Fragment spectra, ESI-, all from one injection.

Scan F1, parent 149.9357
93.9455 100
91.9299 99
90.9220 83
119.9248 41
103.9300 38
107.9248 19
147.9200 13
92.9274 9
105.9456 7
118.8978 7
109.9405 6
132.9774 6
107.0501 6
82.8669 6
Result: Reads as inorganic or metal-containing ion. RT = 11.4 min Collision energy 21.5.

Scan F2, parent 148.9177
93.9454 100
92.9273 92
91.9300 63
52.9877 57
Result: Reads as inorganic or metal-containing ion. RT = 11.4 min Collision energy 21.5.

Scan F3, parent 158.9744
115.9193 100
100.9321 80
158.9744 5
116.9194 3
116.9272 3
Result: Reads as inorganic or metal-containing ion. RT = 11.4 min Collision energy 21.5.

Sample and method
Organism or sample type: Solanum lycopersicum
Acquired on: Thermo Q Exactive Plus Orbitrap
Strain: Moneymaker
Extract: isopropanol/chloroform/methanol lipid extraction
Treatment: control (no waterlogging)
Material: roots
Method: C30 reversed phase, negative mode
Run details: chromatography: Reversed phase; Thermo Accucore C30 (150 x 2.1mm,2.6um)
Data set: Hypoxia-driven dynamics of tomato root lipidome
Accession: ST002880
